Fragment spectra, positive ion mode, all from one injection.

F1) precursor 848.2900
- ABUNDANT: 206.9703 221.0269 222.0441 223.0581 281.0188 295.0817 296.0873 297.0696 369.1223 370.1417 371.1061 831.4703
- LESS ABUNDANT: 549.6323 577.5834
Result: Reads as siloxane background ion. A better scan would help confirm this. It comes off at 3625 s.

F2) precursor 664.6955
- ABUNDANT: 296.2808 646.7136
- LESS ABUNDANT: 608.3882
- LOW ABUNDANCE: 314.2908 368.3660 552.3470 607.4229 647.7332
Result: Tentative composition C44H90NO2+. Much of the strong signal is not assigned to this ion. It comes off at 3905 s.

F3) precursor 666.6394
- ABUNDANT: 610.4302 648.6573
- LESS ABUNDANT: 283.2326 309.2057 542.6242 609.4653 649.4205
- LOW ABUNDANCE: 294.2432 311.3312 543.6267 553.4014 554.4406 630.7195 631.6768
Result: Tentative composition C42H84NO4+. Much of the strong signal is not assigned to this ion. It comes off at 3562 s.

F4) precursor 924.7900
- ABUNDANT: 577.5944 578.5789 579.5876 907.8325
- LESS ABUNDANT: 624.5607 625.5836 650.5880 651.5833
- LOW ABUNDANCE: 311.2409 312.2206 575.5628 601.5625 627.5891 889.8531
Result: Tentative composition C59H104NO6+. The selected precursor is its M+2 isotope peak. It comes off at 3999 s.

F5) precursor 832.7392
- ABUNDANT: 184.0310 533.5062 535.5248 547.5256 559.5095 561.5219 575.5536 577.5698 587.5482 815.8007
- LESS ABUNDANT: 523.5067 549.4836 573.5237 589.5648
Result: Tentative composition C52H98NO6+. A better scan would help confirm this. It comes off at 3939 s.

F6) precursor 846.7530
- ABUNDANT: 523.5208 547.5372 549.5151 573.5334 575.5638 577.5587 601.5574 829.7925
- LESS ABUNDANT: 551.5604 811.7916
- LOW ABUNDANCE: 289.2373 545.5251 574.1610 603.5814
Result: Tentative composition C53H100NO6+. Likely class: Glycerolipids. It comes off at 4005 s.
Peak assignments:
289.2373 = C16H33O4+
523.5208 = C38H67+
601.5574 = C40H73O3+

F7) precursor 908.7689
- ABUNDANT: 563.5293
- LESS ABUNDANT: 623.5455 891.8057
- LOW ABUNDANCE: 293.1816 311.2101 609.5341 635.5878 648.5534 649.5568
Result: Composition C58H102NO6+; not identified further. A better scan would help confirm this. It comes off at 3969 s.

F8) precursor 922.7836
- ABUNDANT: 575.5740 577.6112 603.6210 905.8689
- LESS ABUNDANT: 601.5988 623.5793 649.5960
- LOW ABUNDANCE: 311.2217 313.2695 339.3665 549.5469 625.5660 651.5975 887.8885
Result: Tentative composition C59H104NO6+. It comes off at 3990 s.

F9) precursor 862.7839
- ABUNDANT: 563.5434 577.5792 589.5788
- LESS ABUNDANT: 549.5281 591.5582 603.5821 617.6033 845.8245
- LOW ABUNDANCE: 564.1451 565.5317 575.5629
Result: Composition C54H104NO6+; not identified further. A better scan would help confirm this. It comes off at 4081 s.

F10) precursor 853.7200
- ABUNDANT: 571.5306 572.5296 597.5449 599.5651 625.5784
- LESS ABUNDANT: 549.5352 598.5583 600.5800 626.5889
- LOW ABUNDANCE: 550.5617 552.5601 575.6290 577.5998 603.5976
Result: C53H98NaO6+; most likely C53H98O6 as [M+Na]+. No structure assigned. Likely class: Glycerolipids. A better scan would help confirm this. It comes off at 4048 s.
Peak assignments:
571.5306 = C35H71O5+
597.5449 = C37H73O5+
625.5784 = C39H77O5+

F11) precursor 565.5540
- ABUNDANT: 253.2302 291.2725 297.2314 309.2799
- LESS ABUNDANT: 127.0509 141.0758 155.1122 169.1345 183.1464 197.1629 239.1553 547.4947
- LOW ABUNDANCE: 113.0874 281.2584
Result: Composition C37H73O3+; not identified further. This ion alone may not settle the call. Much of the strong signal is not assigned to this ion. It comes off at 3602 s.

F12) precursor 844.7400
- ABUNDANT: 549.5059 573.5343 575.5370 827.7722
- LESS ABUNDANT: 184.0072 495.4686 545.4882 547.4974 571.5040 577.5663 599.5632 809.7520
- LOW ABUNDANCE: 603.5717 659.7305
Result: Tentative composition C53H98NO6+. A better scan would help confirm this. It comes off at 3926 s.

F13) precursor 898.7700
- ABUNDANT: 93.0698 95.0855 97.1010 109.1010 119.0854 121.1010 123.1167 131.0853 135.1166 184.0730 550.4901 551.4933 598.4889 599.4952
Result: Small ions: 135.1166 C10H15+, 131.0853 C10H11+, 123.1167 C9H15+, 121.1010 C9H13+, 119.0854 C9H11+, 109.1010 C8H13+, 97.1010 C7H13+, 95.0855 C7H11+, 93.0698 C7H9+. It comes off at 3948 s.

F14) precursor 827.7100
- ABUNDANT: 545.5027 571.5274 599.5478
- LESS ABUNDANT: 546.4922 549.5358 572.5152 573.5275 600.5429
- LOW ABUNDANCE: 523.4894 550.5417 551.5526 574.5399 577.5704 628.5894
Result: C51H96NaO6+; most likely C51H96O6 as [M+Na]+. No structure assigned. Likely class: Glycerolipids. A better scan would help confirm this. It comes off at 4069 s.
Peak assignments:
571.5274 = C35H71O5+

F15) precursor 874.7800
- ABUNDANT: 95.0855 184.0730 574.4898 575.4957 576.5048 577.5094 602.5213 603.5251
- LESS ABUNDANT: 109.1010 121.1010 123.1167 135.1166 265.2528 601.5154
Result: Small ions: 135.1166 C10H15+, 123.1167 C9H15+, 121.1010 C9H13+, 109.1010 C8H13+, 95.0855 C7H11+. It comes off at 3978 s.

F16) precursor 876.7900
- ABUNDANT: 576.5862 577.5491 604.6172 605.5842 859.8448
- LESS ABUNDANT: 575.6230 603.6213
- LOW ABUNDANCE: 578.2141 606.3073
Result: Tentative composition C55H104NO6+. The selected precursor is its M+2 isotope peak. It comes off at 4040 s.

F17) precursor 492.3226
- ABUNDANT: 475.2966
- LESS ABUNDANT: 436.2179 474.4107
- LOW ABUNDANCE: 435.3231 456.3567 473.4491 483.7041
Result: Tentative composition C28H47NO4P+. This ion alone may not settle the call. It comes off at 3829 s.
Peak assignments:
475.2966 = C28H44O4P+ (loss of NH3)

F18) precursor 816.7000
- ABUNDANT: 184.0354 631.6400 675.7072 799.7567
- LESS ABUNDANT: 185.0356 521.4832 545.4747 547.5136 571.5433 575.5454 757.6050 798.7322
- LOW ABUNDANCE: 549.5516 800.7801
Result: Tentative composition C47H96N2O6P+. The selected precursor is its M+1 isotope peak. It comes off at 3823 s.

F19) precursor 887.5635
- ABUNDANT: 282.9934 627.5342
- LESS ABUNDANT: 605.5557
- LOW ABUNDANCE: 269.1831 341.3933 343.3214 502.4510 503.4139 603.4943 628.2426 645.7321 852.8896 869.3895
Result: Likely the lipid PI 38:4 (C47H83O13P, [M+H]+). It comes off at 3564 s.
Peak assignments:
627.5342 = C41H71O4+

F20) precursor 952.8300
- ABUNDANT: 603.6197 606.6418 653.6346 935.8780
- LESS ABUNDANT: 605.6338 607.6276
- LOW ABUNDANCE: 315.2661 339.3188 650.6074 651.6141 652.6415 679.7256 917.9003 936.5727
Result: Composition C61H110NO6+; not identified further. A better scan would help confirm this. It comes off at 4097 s.

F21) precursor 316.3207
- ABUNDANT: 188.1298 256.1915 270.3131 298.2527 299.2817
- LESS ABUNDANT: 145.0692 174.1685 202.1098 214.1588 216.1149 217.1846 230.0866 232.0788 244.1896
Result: Tentative composition C19H42NO2+. It comes off at 4094 s.

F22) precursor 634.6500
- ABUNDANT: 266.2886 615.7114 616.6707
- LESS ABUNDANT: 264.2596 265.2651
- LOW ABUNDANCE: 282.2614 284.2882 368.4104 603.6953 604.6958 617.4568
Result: Reads as inorganic or metal-containing ion. A better scan would help confirm this. It comes off at 3645 s.

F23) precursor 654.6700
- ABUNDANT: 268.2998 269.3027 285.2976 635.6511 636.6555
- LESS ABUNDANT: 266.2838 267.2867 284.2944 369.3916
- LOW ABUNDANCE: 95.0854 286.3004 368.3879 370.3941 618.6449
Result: Small ions: 95.0854 C7H11+. It comes off at 3694 s.

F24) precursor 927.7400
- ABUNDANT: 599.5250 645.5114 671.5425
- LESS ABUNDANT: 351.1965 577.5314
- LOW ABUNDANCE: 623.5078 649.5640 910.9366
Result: Composition C59H100NaO6+; not identified further. A better scan would help confirm this. It comes off at 4009 s.

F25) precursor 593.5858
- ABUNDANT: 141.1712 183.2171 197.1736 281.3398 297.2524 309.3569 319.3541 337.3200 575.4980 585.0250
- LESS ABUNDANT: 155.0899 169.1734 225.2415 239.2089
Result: Tentative composition C39H77O3+. This ion alone may not settle the call. Much of the strong signal is not assigned to this ion. It comes off at 3750 s.

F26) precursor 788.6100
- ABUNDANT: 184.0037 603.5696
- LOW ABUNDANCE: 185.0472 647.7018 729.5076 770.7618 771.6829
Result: Tentative composition C44H87NO8P+. A better scan would help confirm this. It comes off at 3984 s.

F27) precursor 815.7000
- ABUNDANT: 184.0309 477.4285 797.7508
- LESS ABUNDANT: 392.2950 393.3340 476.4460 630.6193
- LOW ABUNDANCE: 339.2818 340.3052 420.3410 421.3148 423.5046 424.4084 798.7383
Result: Tentative composition C47H96N2O6P+. A better scan would help confirm this. It comes off at 3747 s.
Peak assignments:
392.2950 = C27H38NO+
393.3340 = C25H45O3+
476.4460 = C31H58NO2+
477.4285 = C31H57O3+
630.6193 = C42H80NO2+

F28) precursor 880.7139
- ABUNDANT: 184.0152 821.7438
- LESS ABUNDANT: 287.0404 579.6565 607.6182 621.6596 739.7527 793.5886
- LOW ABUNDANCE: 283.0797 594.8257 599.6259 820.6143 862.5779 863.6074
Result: Tentatively the lipid PC 44:2 (C52H100NO8P, [M+H-H2O]+). It comes off at 3753 s.

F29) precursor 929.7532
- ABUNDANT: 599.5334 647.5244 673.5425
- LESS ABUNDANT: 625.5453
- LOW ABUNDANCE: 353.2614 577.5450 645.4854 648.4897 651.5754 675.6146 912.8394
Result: Composition C59H102NaO6+; not identified further. A better scan would help confirm this. It comes off at 4042 s.

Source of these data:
Sample origin: Homo sapiens
Mass spectrometer: LTQ Orbitrap Velos
Preparation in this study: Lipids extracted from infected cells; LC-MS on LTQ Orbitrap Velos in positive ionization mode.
Material: cells
Dose: MOI 5
Treatment: icSARS-CoV infection
Method: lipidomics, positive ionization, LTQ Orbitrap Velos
Time: 48 h post-infection
Strain: 2B4
Data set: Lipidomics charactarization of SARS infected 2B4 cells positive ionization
Tags: proteomics
